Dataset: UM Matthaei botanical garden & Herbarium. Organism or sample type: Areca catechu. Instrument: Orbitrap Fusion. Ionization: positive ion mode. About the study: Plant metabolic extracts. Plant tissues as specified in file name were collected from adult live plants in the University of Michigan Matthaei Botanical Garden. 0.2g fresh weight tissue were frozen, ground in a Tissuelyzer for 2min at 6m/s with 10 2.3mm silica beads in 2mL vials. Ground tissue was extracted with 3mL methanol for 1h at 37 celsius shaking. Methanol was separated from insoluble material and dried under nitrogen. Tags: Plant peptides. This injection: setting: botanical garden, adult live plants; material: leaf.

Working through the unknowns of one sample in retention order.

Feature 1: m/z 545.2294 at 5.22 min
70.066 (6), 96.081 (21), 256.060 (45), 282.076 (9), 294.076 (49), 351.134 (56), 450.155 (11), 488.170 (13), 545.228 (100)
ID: Low-mass fragments fit 96.081 C6H10N+. Formula candidates: C31H33N2O7+ 0.09.

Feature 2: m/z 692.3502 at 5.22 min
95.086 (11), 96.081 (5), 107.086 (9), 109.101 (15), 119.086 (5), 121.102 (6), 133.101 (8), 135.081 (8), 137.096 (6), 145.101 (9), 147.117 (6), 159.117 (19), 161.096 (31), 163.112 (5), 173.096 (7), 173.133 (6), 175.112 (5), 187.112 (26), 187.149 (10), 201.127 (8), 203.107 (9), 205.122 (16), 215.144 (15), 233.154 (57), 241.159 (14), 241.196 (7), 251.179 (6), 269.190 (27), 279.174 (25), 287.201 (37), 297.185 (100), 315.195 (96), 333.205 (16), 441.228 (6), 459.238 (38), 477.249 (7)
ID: Tentative composition C32H54NO15+. Confidence 0.69.
Peak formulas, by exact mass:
95.086 = C7H11+
107.086 = C8H11+
109.101 = C8H13+
119.086 = C9H11+
121.102 = C9H13+
133.101 = C10H13+
135.081 = C9H11O+
137.096 = C9H13O+
145.101 = C11H13+
147.117 = C11H15+
159.117 = C12H15+
161.096 = C11H13O+
163.112 = C11H15O+
173.096 = C12H13O+
173.133 = C13H17+
175.112 = C12H15O+
187.112 = C13H15O+
187.149 = C14H19+
201.127 = C14H17O+
203.107 = C13H15O2+
205.122 = C13H17O2+
215.144 = C15H19O+
233.154 = C15H21O2+
241.159 = C17H21O+
241.196 = C18H25+
251.179 = C19H23+
269.190 = C19H25O+
279.174 = C20H23O+
287.201 = C19H27O2+
297.185 = C20H25O2+
315.195 = C20H27O3+
333.205 = C20H29O4+

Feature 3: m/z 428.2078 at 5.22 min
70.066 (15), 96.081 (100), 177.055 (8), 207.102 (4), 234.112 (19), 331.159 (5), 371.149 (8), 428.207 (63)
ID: Formula candidates: C24H30NO6+ 0.51. Assuming C24H30NO6+: assigned ions: 371.149 C21H23O6+, 234.112 C13H16NO3+, 177.055 C10H9O3+, 96.081 C6H10N+, 70.066 C4H8N+.

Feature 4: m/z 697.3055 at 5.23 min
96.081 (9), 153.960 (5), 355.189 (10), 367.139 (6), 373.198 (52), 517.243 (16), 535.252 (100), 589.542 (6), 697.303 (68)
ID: Likely formula C32H50O15 ([M+Na]+, ion C32H50NaO15+). Class: Prenol lipids. Confidence 0.80.
Peak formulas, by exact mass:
355.189 = C20H28NaO4+
367.139 = C18H23O8+
373.198 = C20H30NaO5+
517.243 = C26H38NaO9+
535.252 = C26H40NaO10+
697.303 = C32H50NaO15+ precursor

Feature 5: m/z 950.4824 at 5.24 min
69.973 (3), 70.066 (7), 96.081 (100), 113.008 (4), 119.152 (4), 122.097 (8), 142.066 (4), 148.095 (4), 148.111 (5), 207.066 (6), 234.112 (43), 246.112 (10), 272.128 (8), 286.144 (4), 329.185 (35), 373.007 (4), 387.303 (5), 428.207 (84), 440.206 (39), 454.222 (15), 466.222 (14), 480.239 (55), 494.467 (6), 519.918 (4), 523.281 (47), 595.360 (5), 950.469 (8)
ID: Low-mass fragments fit 122.097 C8H12N+, 96.081 C6H10N+.

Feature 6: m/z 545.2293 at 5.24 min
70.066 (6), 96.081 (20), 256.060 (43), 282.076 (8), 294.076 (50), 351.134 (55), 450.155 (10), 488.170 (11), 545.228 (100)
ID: Low-mass fragments fit 96.081 C6H10N+. Formula candidates: C31H33N2O7+ 0.14.

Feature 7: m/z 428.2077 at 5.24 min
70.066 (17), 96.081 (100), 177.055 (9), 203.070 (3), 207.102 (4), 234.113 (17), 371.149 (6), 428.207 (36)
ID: Formula candidates: C24H30NO6+ 0.52. Assuming C24H30NO6+: fragments: 371.149 C21H23O6+, 234.113 C13H16NO3+, 207.102 C12H15O3+, 177.055 C10H9O3+, 96.081 C6H10N+, 70.066 C4H8N+.

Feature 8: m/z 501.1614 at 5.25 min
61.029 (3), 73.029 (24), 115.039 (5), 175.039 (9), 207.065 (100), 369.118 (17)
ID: Tentative composition C22H29O13+. Confidence 0.70.
Possible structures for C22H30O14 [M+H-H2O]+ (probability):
0.08 COc1cc(C=CC(=O)O)cc(OC)c1OC1OC(CO)C(O)C(O)C1OC1OCC(O)(CO)C1O (in silico)
0.06 COc1cc(C=CC(=O)O)cc(OC)c1OC1OC(COC2OCC(O)(CO)C2O)C(O)C(O)C1O (in silico)
0.86 other
Peak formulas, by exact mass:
73.029 = C3H5O2+
115.039 = C5H7O3+
175.039 = C10H7O3+
207.065 = C11H11O4+
369.118 = C17H21O9+
